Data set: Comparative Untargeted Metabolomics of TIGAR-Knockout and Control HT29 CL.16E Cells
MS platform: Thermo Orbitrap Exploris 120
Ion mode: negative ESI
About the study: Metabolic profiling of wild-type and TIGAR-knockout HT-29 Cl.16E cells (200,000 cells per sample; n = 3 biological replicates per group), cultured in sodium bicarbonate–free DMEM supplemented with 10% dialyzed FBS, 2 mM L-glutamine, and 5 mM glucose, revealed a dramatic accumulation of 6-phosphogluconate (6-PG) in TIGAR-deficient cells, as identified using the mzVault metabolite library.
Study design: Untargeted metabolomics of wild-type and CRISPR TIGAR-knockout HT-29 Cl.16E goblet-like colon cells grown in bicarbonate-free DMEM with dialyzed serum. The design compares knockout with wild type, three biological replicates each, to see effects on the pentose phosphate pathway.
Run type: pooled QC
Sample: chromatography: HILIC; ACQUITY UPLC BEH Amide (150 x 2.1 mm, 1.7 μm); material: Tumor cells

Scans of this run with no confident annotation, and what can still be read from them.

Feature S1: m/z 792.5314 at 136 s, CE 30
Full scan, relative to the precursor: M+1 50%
#1 168.043 (Intensität 46)
#2 202.079 (Intensität 85)
#3 203.086 (Intensität 41)
#4 224.069 (Intensität 30)
#5 253.217 (Intensität 1000) <C16H29O2->
#6 254.221 (Intensität 93)
#7 255.233 (Intensität 59) <C16H31O2->
#8 279.233 (Intensität 158) <C18H31O2->
#9 280.237 (Intensität 26)
#10 281.249 (Intensität 737) <C18H33O2->
#11 282.252 (Intensität 84)
#12 478.293 (Intensität 30)
#13 506.324 (Intensität 37)
#14 742.538 (Intensität 50)
Probably PC 34:2, C42H80NO8P, as [M+Cl]-. Confidence 0.73.

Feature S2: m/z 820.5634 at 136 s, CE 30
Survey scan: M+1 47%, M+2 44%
#1 168.043 (Intensität 30)
#2 202.079 (Intensität 179)
#3 203.086 (Intensität 89)
#4 279.233 (Intensität 120) <C18H31O2->
#5 280.236 (Intensität 44)
#6 281.249 (Intensität 1000) <C18H33O2->
#7 282.252 (Intensität 125)
#8 506.324 (Intensität 38)
#9 770.568 (Intensität 26)
Tentative composition C44H84ClNO8P-. Confidence 0.51.

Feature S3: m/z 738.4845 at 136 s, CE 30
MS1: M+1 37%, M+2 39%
#1 168.043 (Intensität 62)
#2 202.079 (Intensität 634)
#3 203.086 (Intensität 295)
#4 224.070 (Intensität 44)
#5 225.185 (Intensität 95) <C14H25O2->
#6 227.202 (Intensität 941) <C14H27O2->
#7 228.205 (Intensität 156)
#8 253.217 (Intensität 1000) <C16H29O2->
#9 254.220 (Intensität 286)
#10 255.233 (Intensität 403) <C16H31O2->
#11 256.237 (Intensität 60)
#12 277.219 (Intensität 46)
#13 279.233 (Intensität 61) <C18H31O2->
#14 452.280 (Intensität 45)
C38H74ClNO8P-; most likely C38H74NO8P as [M+Cl]-. No structure assigned. Confidence 0.88.

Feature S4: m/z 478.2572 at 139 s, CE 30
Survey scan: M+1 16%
#1 140.012 (Intensität 70) <C2H7NO4P->
#2 201.072 (Intensität 25)
#3 202.079 (Intensität 773)
#4 202.102 (Intensität 37)
#5 203.086 (Intensität 389)
#6 242.044 (Intensität 26)
#7 253.184 (Intensität 38)
#8 253.217 (Intensität 1000) <C16H29O2->
#9 253.296 (Intensität 23)
#10 254.222 (Intensität 99)
#11 281.249 (Intensität 89) <C18H33O2->
#12 282.250 (Intensität 31)
#13 283.264 (Intensität 64) <C18H35O2->
#14 284.270 (Intensität 43)
C22H41NO8P-; most likely C22H42NO8P as [M-H]-. No structure assigned. Likely class: Glycerophospholipids. Confidence 0.85.
Candidates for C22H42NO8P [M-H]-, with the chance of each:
  CCCCCCC=CCCCCCCCC(=O)OCC(COP(=O)(O)OCCN)OC=O (in silico) (0.09)
  CCCCCCC=CCCCCCCCC(=O)OC(COC=O)COP(=O)(O)OCCN (in silico) (0.06)
  not listed (0.85)

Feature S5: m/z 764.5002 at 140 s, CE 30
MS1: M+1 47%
#1 168.043 (Intensität 25)
#2 202.079 (Intensität 38)
#3 251.201 (Intensität 36)
#4 253.217 (Intensität 1000) <C16H29O2->
#5 254.220 (Intensität 96)
#6 279.233 (Intensität 37)
#7 478.293 (Intensität 40)
#8 714.508 (Intensität 31)
A weak lead: PC 32:2, C40H76NO8P, [M+Cl]-. Confidence 0.57.

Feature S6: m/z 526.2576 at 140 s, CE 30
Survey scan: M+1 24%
#1 59.014 (Intensität 68) <C2H3O2->
#2 78.959 (Intensität 89) <O3P->
#3 140.012 (Intensität 328) <C2H7NO4P->
#4 196.037 (Intensität 192) <C5H11NO5P->
#5 202.079 (Intensität 939)
#6 203.087 (Intensität 494)
#7 203.181 (Intensität 73) <C15H23->
#8 242.043 (Intensität 148) <C6H13NO7P->
#9 257.227 (Intensität 266) <C19H29->
#10 258.231 (Intensität 35)
#11 283.210 (Intensität 24)
#12 301.174 (Intensität 48)
#13 301.217 (Intensität 1000) <C20H29O2->
#14 302.220 (Intensität 118)
C26H41NO8P-; most likely C26H42NO8P as [M-H]-. No structure assigned. Confidence 0.83.
Candidates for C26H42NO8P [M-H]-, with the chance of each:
  CCC=CCC=CCC=CCC=CCC=CCCCC(=O)OC(COC=O)COP(=O)(O)OCCN (in silico) (0.09)
  CCC=CCC=CCC=CCC=CCC=CCCCC(=O)OCC(COP(=O)(O)OCCN)OC=O (in silico) (0.07)
  not listed (0.84)

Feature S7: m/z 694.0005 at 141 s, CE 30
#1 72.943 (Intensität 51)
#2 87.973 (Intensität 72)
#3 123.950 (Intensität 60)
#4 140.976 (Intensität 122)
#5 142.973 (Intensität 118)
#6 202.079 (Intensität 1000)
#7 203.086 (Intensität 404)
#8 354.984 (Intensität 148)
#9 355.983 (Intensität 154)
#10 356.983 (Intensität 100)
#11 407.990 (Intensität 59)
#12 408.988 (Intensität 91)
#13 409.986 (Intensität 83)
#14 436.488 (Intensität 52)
Likely inorganic or metal-containing ion. Confidence 0.80. The spectrum may be mixed.

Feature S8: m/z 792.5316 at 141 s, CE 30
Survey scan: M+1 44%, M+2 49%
#1 168.043 (Intensität 49)
#2 202.079 (Intensität 58)
#3 203.086 (Intensität 29)
#4 224.069 (Intensität 30)
#5 253.217 (Intensität 1000) <C16H29O2->
#6 254.221 (Intensität 92)
#7 255.233 (Intensität 57) <C16H31O2->
#8 279.233 (Intensität 167) <C18H31O2->
#9 280.236 (Intensität 24)
#10 281.249 (Intensität 768) <C18H33O2->
#11 282.252 (Intensität 78)
#12 478.294 (Intensität 26)
#13 506.325 (Intensität 43)
#14 742.538 (Intensität 57)
C42H80ClNO8P-; most likely C42H80NO8P as [M+Cl]-. No structure assigned. Confidence 0.70.

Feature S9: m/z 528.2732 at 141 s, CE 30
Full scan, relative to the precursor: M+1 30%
#1 59.014 (Intensität 28)
#2 78.959 (Intensität 48) <O3P->
#3 140.012 (Intensität 190) <C2H7NO4P->
#4 196.038 (Intensität 99) <C5H11NO5P->
#5 202.079 (Intensität 457)
#6 203.086 (Intensität 203)
#7 205.197 (Intensität 33)
#8 242.044 (Intensität 82) <C6H13NO7P->
#9 259.244 (Intensität 103) <C19H31->
#10 301.218 (Intensität 31)
#11 302.221 (Intensität 58)
#12 303.233 (Intensität 1000) <C20H31O2->
#13 304.236 (Intensität 110)
C26H43NO8P-; most likely C26H44NO8P as [M-H]-. No structure assigned. Confidence 0.83.
Candidates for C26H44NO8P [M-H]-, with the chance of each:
  CCCCCC=CCC=CCC=CCC=CCCCC(=O)OC(COC=O)COP(=O)(O)OCCN (in silico) (0.12)
  CCCCCC=CCC=CCC=CCC=CCCCC(=O)OCC(COP(=O)(O)OCCN)OC=O (in silico) (0.06)
  not listed (0.82)

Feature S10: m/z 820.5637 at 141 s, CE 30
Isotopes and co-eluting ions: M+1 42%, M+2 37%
#1 168.043 (Intensität 31)
#2 202.079 (Intensität 157)
#3 203.086 (Intensität 84)
#4 279.232 (Intensität 133) <C18H31O2->
#5 280.236 (Intensität 36)
#6 281.248 (Intensität 1000) <C18H33O2->
#7 282.252 (Intensität 115)
#8 305.249 (Intensität 23)
#9 506.325 (Intensität 30)
#10 770.572 (Intensität 28)
Tentative composition C44H84ClNO8P-. Confidence 0.51.

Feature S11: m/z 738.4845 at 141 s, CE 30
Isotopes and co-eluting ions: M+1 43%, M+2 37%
#1 168.043 (Intensität 34)
#2 202.079 (Intensität 47)
#3 203.086 (Intensität 20)
#4 224.069 (Intensität 26)
#5 225.186 (Intensität 90) <C14H25O2->
#6 227.202 (Intensität 514) <C14H27O2->
#7 228.205 (Intensität 47)
#8 253.217 (Intensität 1000) <C16H29O2->
#9 254.221 (Intensität 99)
#10 255.233 (Intensität 37)
#11 452.277 (Intensität 49)
#12 688.493 (Intensität 50)
C38H74ClNO8P-; most likely C38H74NO8P as [M+Cl]-. No structure assigned. Likely class: Glycerophospholipids. Confidence 0.89.

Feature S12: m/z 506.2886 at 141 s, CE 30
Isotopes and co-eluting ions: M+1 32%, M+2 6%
#1 78.959 (Intensität 21)
#2 140.012 (Intensität 79) <C2H7NO4P->
#3 196.038 (Intensität 33)
#4 202.079 (Intensität 181)
#5 203.086 (Intensität 97)
#6 242.042 (Intensität 27)
#7 281.248 (Intensität 1000) <C18H33O2->
#8 282.252 (Intensität 104)
C24H45NO8P-; most likely C24H46NO8P as [M-H]-. No structure assigned. Likely class: Glycerophospholipids. Confidence 0.76.
Candidates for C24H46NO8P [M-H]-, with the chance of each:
  CCCCCCCCC=CCCCCCCCC(=O)OCC(COP(=O)(O)OCCN)OC=O (in silico) (0.09)
  CCCCCCCCC=CCCCCCCCC(=O)OC(COC=O)COP(=O)(O)OCCN (in silico) (0.08)
  not listed (0.83)

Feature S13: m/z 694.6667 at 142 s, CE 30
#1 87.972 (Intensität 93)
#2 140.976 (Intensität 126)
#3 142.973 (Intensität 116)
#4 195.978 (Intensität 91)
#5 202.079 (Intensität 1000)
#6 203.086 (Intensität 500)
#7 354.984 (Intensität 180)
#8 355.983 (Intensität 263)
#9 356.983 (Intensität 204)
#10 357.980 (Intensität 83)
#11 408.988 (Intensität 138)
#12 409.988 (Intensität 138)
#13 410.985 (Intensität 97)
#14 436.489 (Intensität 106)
Likely inorganic or metal-containing ion. Confidence 0.80. The spectrum may be mixed.

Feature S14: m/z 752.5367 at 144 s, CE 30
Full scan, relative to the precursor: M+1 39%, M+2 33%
#1 171.102 (Intensität 22)
#2 202.079 (Intensität 267)
#3 203.086 (Intensität 123)
#4 227.201 (Intensität 88) <C14H27O2->
#5 239.200 (Intensität 47)
#6 241.217 (Intensität 133) <C15H29O2->
#7 253.217 (Intensität 1000) <C16H29O2->
#8 254.221 (Intensität 117)
#9 255.232 (Intensität 32)
#10 267.233 (Intensität 86) <C17H31O2->
#11 448.321 (Intensität 27)
#12 466.332 (Intensität 62)
#13 702.542 (Intensität 68)
Tentative composition C40H80ClNO7P-. Confidence 0.58.

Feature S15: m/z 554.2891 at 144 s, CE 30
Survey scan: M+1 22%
#1 70.946 (Intensität 43)
#2 78.959 (Intensität 58) <O3P->
#3 140.012 (Intensität 202) <C2H7NO4P->
#4 142.974 (Intensität 48)
#5 195.976 (Intensität 63)
#6 196.038 (Intensität 97) <C5H11NO5P->
#7 202.079 (Intensität 1000)
#8 203.086 (Intensität 431)
#9 223.754 (Intensität 31)
#10 242.041 (Intensität 43)
#11 285.259 (Intensität 94) <C21H33->
#12 329.249 (Intensität 737) <C22H33O2->
#13 330.252 (Intensität 65)
Tentative composition C28H45NO8P-.

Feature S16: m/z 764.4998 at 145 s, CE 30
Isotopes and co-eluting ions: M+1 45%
#1 168.043 (Intensität 29)
#2 202.079 (Intensität 23)
#3 251.202 (Intensität 43) <C16H27O2->
#4 253.217 (Intensität 1000) <C16H29O2->
#5 254.221 (Intensität 98)
#6 279.233 (Intensität 34)
#7 281.249 (Intensität 21)
#8 478.294 (Intensität 36)
#9 714.508 (Intensität 27)
A weak lead: PC 32:2, C40H76NO8P, [M+Cl]-. Confidence 0.57.

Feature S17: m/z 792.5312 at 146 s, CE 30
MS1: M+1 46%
#1 168.043 (Intensität 48)
#2 202.079 (Intensität 43)
#3 224.069 (Intensität 34)
#4 253.217 (Intensität 1000) <C16H29O2->
#5 254.221 (Intensität 100)
#6 255.233 (Intensität 68) <C16H31O2->
#7 277.217 (Intensität 25)
#8 279.233 (Intensität 190) <C18H31O2->
#9 280.236 (Intensität 29)
#10 281.249 (Intensität 735) <C18H33O2->
#11 282.252 (Intensität 79)
#12 478.294 (Intensität 24)
#13 506.326 (Intensität 42)
#14 742.539 (Intensität 52)
Probably PC 34:2, C42H80NO8P, as [M+Cl]-. Confidence 0.73.

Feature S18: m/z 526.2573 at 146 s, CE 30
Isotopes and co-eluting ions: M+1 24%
#1 59.014 (Intensität 59) <C2H3O2->
#2 78.959 (Intensität 69) <O3P->
#3 140.012 (Intensität 356) <C2H7NO4P->
#4 196.038 (Intensität 148) <C5H11NO5P->
#5 202.079 (Intensität 704)
#6 203.086 (Intensität 331)
#7 203.180 (Intensität 59) <C15H23->
#8 223.170 (Intensität 23)
#9 242.044 (Intensität 146) <C6H13NO7P->
#10 257.227 (Intensität 314) <C19H29->
#11 258.232 (Intensität 36)
#12 294.950 (Intensität 22)
#13 301.217 (Intensität 1000) <C20H29O2->
#14 302.221 (Intensität 104)
C26H41NO8P-; most likely C26H42NO8P as [M-H]-. No structure assigned. Likely class: Glycerophospholipids. Confidence 0.83.
Candidates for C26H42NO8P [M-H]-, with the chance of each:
  CCC=CCC=CCC=CCC=CCC=CCCCC(=O)OC(COC=O)COP(=O)(O)OCCN (in silico) (0.09)
  CCC=CCC=CCC=CCC=CCC=CCCCC(=O)OCC(COP(=O)(O)OCCN)OC=O (in silico) (0.07)
  not listed (0.84)

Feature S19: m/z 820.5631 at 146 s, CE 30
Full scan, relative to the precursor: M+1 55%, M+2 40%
#1 168.043 (Intensität 23)
#2 202.079 (Intensität 228)
#3 203.087 (Intensität 99)
#4 279.233 (Intensität 109) <C18H31O2->
#5 280.237 (Intensität 26)
#6 281.249 (Intensität 1000) <C18H33O2->
#7 282.252 (Intensität 121)
#8 506.322 (Intensität 38)
#9 770.570 (Intensität 22)
Tentative composition C44H84ClNO8P-. Confidence 0.51.

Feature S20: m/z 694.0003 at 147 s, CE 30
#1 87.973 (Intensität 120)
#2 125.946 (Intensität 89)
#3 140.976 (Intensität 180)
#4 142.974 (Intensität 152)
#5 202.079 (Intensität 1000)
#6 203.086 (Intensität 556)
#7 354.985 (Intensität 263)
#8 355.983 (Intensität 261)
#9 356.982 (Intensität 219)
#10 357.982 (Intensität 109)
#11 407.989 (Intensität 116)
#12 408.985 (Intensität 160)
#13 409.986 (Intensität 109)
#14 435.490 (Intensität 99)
Likely inorganic or metal-containing ion. Confidence 0.80. The spectrum may be mixed.

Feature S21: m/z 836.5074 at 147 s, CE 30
#1 92.928 (Intensität 192)
#2 140.976 (Intensität 260) <C2H3FO4P->
#3 142.973 (Intensität 168)
#4 202.079 (Intensität 1000)
#5 203.086 (Intensität 460)
#6 460.994 (Intensität 134)
#7 461.992 (Intensität 227)
#8 462.989 (Intensität 262)
#9 463.987 (Intensität 137)
#10 488.492 (Intensität 146)
#11 489.491 (Intensität 255)
#12 490.491 (Intensität 162)
#13 498.322 (Intensität 150) <C27H45FNO6->
#14 515.994 (Intensität 196)
A weak lead: PE O-36:5, C41H74NO7P, [M+CF3COO]-. This ion alone may not settle the call. Confidence 0.65. The spectrum may be mixed.

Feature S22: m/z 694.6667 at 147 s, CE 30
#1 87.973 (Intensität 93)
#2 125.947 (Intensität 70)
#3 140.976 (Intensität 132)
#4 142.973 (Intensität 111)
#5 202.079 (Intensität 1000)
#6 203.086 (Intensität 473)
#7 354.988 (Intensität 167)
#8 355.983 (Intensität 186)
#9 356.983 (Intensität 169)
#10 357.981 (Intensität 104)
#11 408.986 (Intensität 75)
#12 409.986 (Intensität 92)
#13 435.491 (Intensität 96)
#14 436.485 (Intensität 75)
Likely inorganic or metal-containing ion. Confidence 0.80. The spectrum may be mixed.

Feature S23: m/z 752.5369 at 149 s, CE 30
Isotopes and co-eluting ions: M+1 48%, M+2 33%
#1 202.079 (Intensität 260)
#2 203.086 (Intensität 131)
#3 227.201 (Intensität 67) <C14H27O2->
#4 239.202 (Intensität 55) <C15H27O2->
#5 241.217 (Intensität 101) <C15H29O2->
#6 253.217 (Intensität 1000) <C16H29O2->
#7 254.220 (Intensität 109)
#8 255.233 (Intensität 40) <C16H31O2->
#9 267.233 (Intensität 75) <C17H31O2->
#10 448.319 (Intensität 32)
#11 466.332 (Intensität 77)
#12 702.537 (Intensität 67)
#13 703.543 (Intensität 20)
Tentative composition C40H80ClNO7P-. Confidence 0.58.

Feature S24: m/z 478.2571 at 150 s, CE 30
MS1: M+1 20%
#1 78.959 (Intensität 23)
#2 140.012 (Intensität 59) <C2H7NO4P->
#3 196.038 (Intensität 41) <C5H11NO5P->
#4 202.079 (Intensität 583)
#5 203.086 (Intensität 308)
#6 242.042 (Intensität 31)
#7 253.217 (Intensität 1000) <C16H29O2->
#8 254.220 (Intensität 87)
#9 281.248 (Intensität 197) <C18H33O2->
#10 282.253 (Intensität 70)
#11 283.264 (Intensität 55) <C18H35O2->
C22H41NO8P-; most likely C22H42NO8P as [M-H]-. No structure assigned. Confidence 0.86.
Candidates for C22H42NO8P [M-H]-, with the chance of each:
  CCCCCCC=CCCCCCCCC(=O)OCC(COP(=O)(O)OCCN)OC=O (in silico) (0.09)
  CCCCCCC=CCCCCCCCC(=O)OC(COC=O)COP(=O)(O)OCCN (in silico) (0.06)
  not listed (0.85)

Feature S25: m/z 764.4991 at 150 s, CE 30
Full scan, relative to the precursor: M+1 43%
#1 168.043 (Intensität 24)
#2 202.079 (Intensität 32)
#3 251.201 (Intensität 31)
#4 253.217 (Intensität 1000) <C16H29O2->
#5 254.221 (Intensität 99)
#6 279.233 (Intensität 30)
#7 281.249 (Intensität 29)
#8 303.233 (Intensität 24)
#9 478.293 (Intensität 38)
#10 714.508 (Intensität 29)
A weak lead: PC 32:2, C40H76NO8P, [M+Cl]-. Confidence 0.57.

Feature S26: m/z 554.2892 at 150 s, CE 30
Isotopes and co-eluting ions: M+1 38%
#1 78.959 (Intensität 53) <O3P->
#2 140.012 (Intensität 100) <C2H7NO4P->
#3 142.974 (Intensität 39)
#4 195.977 (Intensität 46)
#5 196.038 (Intensität 44) <C5H11NO5P->
#6 197.973 (Intensität 38)
#7 202.079 (Intensität 1000)
#8 203.086 (Intensität 603)
#9 242.044 (Intensität 37)
#10 253.218 (Intensität 34)
#11 285.257 (Intensität 52)
#12 301.983 (Intensität 29)
#13 329.249 (Intensität 491) <C22H33O2->
#14 330.252 (Intensität 43)
Tentative composition C28H45NO8P-.

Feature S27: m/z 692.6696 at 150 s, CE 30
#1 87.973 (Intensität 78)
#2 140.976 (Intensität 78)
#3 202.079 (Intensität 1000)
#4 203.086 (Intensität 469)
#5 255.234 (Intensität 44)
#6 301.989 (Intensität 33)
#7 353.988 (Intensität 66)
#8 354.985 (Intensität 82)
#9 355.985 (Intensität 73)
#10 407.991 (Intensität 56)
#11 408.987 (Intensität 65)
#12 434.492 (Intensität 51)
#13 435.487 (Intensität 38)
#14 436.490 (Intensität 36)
Likely inorganic or metal-containing ion. A better scan would help confirm this. Confidence 0.78. The spectrum may be mixed.

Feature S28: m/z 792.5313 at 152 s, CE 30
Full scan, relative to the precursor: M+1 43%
#1 168.043 (Intensität 43)
#2 202.079 (Intensität 68)
#3 203.086 (Intensität 32)
#4 224.069 (Intensität 34)
#5 253.217 (Intensität 1000) <C16H29O2->
#6 254.221 (Intensität 92)
#7 255.233 (Intensität 76) <C16H31O2->
#8 277.217 (Intensität 27)
#9 279.233 (Intensität 200) <C18H31O2->
#10 280.236 (Intensität 29)
#11 281.249 (Intensität 741) <C18H33O2->
#12 282.252 (Intensität 76)
#13 506.325 (Intensität 41)
#14 742.539 (Intensität 50)
Probably PC 34:2, C42H80NO8P, as [M+Cl]-. Confidence 0.73.

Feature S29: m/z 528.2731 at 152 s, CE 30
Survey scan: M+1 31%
#1 59.014 (Intensität 25)
#2 78.959 (Intensität 40)
#3 140.012 (Intensität 163) <C2H7NO4P->
#4 196.037 (Intensität 89) <C5H11NO5P->
#5 202.055 (Intensität 25)
#6 202.079 (Intensität 371)
#7 203.086 (Intensität 221)
#8 205.196 (Intensität 27)
#9 242.043 (Intensität 83) <C6H13NO7P->
#10 259.243 (Intensität 113) <C19H31->
#11 301.218 (Intensität 27)
#12 302.223 (Intensität 39)
#13 303.233 (Intensität 1000) <C20H31O2->
#14 304.237 (Intensität 107)
C26H43NO8P-; most likely C26H44NO8P as [M-H]-. No structure assigned. Confidence 0.84.
Candidates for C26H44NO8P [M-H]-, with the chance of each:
  CCCCCC=CCC=CCC=CCC=CCCCC(=O)OC(COC=O)COP(=O)(O)OCCN (in silico) (0.12)
  CCCCCC=CCC=CCC=CCC=CCCCC(=O)OCC(COP(=O)(O)OCCN)OC=O (in silico) (0.06)
  not listed (0.82)
